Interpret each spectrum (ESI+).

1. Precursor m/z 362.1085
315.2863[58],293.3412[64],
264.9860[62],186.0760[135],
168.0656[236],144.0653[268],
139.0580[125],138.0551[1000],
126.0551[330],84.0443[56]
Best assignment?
Tentatively CC(=O)NC1C(O)OC(CO)C(O)C1OC1OC(C(=O)O)=CC(O)C1O (C14H21NO11, [M+H-H2O]+). Likely class: Organooxygen compounds. Elutes at 810 s.
Structure candidates for C14H21NO11 [M+H-H2O]+, most likely first: CC(=O)NC1C(O)OC(CO)C(O)C1OC1OC(C(=O)O)=CC(O)C1O, p=0.60; CC(=O)NC1C(O)OC(CO)C(OC2OC(C(=O)O)=CC(O)C2O)C1O, p=0.09; CC(=O)NC(C=O)C(OC1OC(C(=O)O)=CC(O)C1O)C(O)C(O)CO, p=0.07; CC(=O)NC1C(OCC(O)C2OC(=O)C(O)=C2O)OC(CO)C(O)C1O, p=0.06; none of these, p=0.18
Fragment ions: m/z 84.0443 C4H6NO+; m/z 126.0551 C6H8NO2+; m/z 138.0551 C7H8NO2+; m/z 144.0653 C6H10NO3+; m/z 168.0656 C8H10NO3+; m/z 186.0760 C8H12NO4+

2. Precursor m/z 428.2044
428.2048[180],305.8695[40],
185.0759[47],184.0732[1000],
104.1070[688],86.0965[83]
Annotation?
Probably LPC 9:1;O2, C17H34NO9P, as [M+H]+. Elutes at 732 s.
Fragment ions: m/z 86.0965 C5H12N+; m/z 104.1070 C5H14NO+; m/z 184.0732 C5H15NO4P+; m/z 428.2048 C17H35NO9P+ (precursor)

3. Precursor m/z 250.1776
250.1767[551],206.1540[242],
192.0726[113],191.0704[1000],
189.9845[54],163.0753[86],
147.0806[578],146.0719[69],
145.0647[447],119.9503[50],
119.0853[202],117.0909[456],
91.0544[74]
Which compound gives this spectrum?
Ion formula C13H25NNaO2+; adduct and structure open. This ion alone may not settle the call. Elutes at 733 s.

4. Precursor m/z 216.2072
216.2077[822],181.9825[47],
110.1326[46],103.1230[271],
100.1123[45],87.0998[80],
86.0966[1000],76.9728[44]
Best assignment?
Likely formula C11H25N3O ([M+H]+, ion C11H26N3O+). Likely class: Carboxylic acids and derivatives. Elutes at 354 s.
Structure candidates for C11H25N3O [M+H]+, most likely first: CC(C)CC(N)C(=O)NCCCCCN (in silico), p=0.12; CCC(C)C(N)C(=O)NCCCCCN (in silico), p=0.07; none of these, p=0.81
Fragment ions: m/z 86.0966 C5H12N+; m/z 100.1123 C6H14N+; m/z 103.1230 C5H15N2+; m/z 216.2077 C11H26N3O+ (precursor)

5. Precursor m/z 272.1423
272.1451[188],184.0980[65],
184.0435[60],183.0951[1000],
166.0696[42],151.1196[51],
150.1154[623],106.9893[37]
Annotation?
Formula candidates: C12H22N3O2S+ (61% of fragment height). Elutes at 346 s.

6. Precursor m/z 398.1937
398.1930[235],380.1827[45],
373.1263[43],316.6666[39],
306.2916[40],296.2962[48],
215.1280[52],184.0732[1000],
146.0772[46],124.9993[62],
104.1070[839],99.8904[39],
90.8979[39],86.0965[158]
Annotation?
Likely formula C16H32NO8P ([M+H]+, ion C16H33NO8P+). Elutes at 352 s.
Structure candidates for C16H32NO8P [M+H]+, most likely first: CCCC(=O)OCC(COP(=O)([O-])OCC[N+](C)(C)C)OC(=O)CCC, p=0.16; CCCCCC(=O)OCC(COP(=O)([O-])OCC[N+](C)(C)C)OC(C)=O, p=0.07; none of these, p=0.77
Fragment ions: m/z 86.0965 C5H12N+; m/z 104.1070 C5H14NO+; m/z 124.9993 C2H6O4P+; m/z 184.0732 C5H15NO4P+; m/z 215.1280 C11H19O4+; m/z 380.1827 C16H31NO7P+; m/z 398.1930 C16H33NO8P+ (precursor)

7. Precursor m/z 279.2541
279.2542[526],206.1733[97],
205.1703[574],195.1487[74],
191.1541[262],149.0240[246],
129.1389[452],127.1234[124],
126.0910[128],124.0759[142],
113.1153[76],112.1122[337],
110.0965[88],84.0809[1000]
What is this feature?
Formula candidates: C16H31N4+ (58% of fragment height). If right, neutral C16H30N4, [M+H]+. Assuming C16H31N4+: peaks explained: 205.1703 C13H21N2+, 191.1541 C12H19N2+, 129.1389 C7H17N2+, 127.1234 C7H15N2+, 112.1122 C7H14N+, 110.0965 C7H12N+, 84.0809 C5H10N+. Elutes at 452 s.

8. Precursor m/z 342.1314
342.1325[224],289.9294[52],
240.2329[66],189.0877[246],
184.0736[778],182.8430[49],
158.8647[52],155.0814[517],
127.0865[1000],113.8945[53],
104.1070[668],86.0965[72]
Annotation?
Low-mass fragments fit 155.0814 C7H11N2O2+, 127.0865 C6H11N2O+, 104.1070 C5H14NO+, 86.0965 C5H12N+. Often a marker: 104.1070 (choline); isomers are possible. Elutes at 377 s.

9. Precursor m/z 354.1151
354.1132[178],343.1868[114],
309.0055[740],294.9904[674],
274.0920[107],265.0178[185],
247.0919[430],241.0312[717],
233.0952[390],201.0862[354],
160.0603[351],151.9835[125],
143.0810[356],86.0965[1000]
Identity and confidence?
Likely formula C12H23N3O5S2 ([M+H]+, ion C12H24N3O5S2+). Likely class: Carboxylic acids and derivatives. A better scan would help confirm this. Elutes at 358 s.
Structure candidates for C12H23N3O5S2 [M+H]+, most likely first: CCC(C)C(N)C(=O)NC(CSSCC(N)C(=O)O)C(=O)O (in silico), p=0.06; CC(C)CC(N)C(=O)NC(CSSCC(N)C(=O)O)C(=O)O (in silico), p=0.06; none of these, p=0.88
Fragment ions: m/z 86.0965 C5H12N+; m/z 143.0810 C6H11N2O2+; m/z 151.9835 C3H6NO2S2+; m/z 160.0603 C6H10NO4+; m/z 201.0862 C8H13N2O4+; m/z 233.0952 C9H17N2O3S+; m/z 241.0312 C6H13N2O4S2+; m/z 265.0178 C7H11N3O4S2+•; m/z 354.1132 C12H24N3O5S2+ (precursor)

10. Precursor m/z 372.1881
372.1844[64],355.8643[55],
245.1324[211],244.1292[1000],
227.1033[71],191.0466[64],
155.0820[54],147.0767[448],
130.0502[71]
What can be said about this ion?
[M+H]+ of C15H25N5O6; a weak lead is Gln-Pro-Gln, NC(=O)CCC(N)C(=O)N1CCCC1C(=O)NC(CCC(N)=O)C(=O)O or something close to it. Likely class: Polypeptides. Elutes at 362 s.
Structure candidates for C15H25N5O6 [M+H]+, most likely first: Gln-Pro-Gln, NC(=O)CCC(N)C(=O)N1CCCC1C(=O)NC(CCC(N)=O)C(=O)O, p=0.10; CC(NC(=O)CN)C(=O)N1CCCC1C(=O)NC(CCC(N)=O)C(=O)O (in silico), p=0.03; none of these, p=0.87
Fragment ions: m/z 130.0502 C5H8NO3+; m/z 147.0767 C5H11N2O3+; m/z 155.0820 C7H11N2O2+; m/z 227.1033 C10H15N2O4+; m/z 244.1292 C10H18N3O4+; m/z 372.1844 C15H26N5O6+ (precursor)

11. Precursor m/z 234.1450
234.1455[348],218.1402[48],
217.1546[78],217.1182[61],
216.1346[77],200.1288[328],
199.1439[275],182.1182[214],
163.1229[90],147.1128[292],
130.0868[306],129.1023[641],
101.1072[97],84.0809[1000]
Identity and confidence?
[M+H]+ of C9H19N3O4; probably Seryl-lysine, NCCCCC(NC(=O)C(N)CO)C(=O)O or a near isomer. Elutes at 391 s.
Structure candidates for C9H19N3O4 [M+H]+, most likely first: Seryl-lysine, NCCCCC(NC(=O)C(N)CO)C(=O)O, p=0.74; none of these, p=0.26
Fragment ions: m/z 84.0809 C5H10N+; m/z 101.1072 C5H13N2+; m/z 129.1023 C6H13N2O+; m/z 130.0868 C6H12NO2+; m/z 147.1128 C6H15N2O2+; m/z 216.1346 C9H18N3O3+; m/z 217.1182 C9H17N2O4+; m/z 234.1455 C9H20N3O4+ (precursor)

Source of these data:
Species: Homo sapiens
Acquired on: Q Exactive
Sample metadata: method: HILIC positive DDA Q Exactive; material: sputum; treatment: tobramycin; extract: methanol, then water/methanol 4:1; clinical group: cystic fibrosis
Title: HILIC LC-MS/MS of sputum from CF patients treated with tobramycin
Tags: Cystic fibrosis, HILIC, Sputum
